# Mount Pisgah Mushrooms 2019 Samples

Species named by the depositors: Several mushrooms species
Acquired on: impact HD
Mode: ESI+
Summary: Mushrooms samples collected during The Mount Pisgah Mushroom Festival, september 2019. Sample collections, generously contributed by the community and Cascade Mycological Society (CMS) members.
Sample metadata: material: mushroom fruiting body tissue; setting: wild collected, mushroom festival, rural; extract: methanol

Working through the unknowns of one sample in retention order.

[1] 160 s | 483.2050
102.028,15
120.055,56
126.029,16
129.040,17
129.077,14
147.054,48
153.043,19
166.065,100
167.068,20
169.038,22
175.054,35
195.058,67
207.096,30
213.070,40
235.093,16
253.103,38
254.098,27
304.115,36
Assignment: Small ions: 120.055 C6H6N3+.

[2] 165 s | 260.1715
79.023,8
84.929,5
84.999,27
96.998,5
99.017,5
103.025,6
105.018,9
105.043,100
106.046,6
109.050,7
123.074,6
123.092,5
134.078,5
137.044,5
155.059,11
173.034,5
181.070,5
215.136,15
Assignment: Small ions: 123.092 C7H11N2+.

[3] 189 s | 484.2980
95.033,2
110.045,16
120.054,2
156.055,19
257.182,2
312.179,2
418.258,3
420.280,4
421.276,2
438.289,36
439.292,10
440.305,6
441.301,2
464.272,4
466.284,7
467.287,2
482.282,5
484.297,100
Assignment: Losses from the precursor: CH2O2 + H2O to 420.280. Small ions: 156.055 C9H6N3+.

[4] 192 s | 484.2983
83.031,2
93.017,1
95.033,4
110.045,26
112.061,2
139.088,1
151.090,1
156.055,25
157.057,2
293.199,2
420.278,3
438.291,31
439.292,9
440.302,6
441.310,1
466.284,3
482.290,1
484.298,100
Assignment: Losses from the precursor: CH2O2 to 438.291. Small ions: 156.055 C9H6N3+.

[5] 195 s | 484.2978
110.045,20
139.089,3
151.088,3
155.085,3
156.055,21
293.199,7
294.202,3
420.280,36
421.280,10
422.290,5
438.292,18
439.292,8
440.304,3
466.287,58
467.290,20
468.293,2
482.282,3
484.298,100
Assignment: Losses from the precursor: H2O to 466.287, CH2O2 to 438.292, CH2O2 + H2O to 420.280. Small ions: 156.055 C9H6N3+, 155.085 C12H11+.

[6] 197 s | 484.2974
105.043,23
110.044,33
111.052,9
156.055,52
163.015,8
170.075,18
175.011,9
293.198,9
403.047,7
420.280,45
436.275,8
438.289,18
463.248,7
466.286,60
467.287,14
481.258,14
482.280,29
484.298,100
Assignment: Losses from the precursor: H2O to 466.286, CH2O2 + H2O to 420.280.

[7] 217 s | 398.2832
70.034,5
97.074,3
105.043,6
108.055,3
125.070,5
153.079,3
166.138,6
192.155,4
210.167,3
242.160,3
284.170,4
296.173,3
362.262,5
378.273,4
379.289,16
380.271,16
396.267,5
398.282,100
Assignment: Losses from the precursor: H2O to 380.271, 2 H2O to 362.262. Small ions: 108.055 C5H6N3+.

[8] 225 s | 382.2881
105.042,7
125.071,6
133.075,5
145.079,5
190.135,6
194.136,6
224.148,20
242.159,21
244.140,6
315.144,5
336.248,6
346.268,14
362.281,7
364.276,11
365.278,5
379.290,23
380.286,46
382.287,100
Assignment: Losses from the precursor: H2O to 364.276, HF to 362.281, 2 H2O to 346.268. Small ions: 125.071 C6H9N2O+.
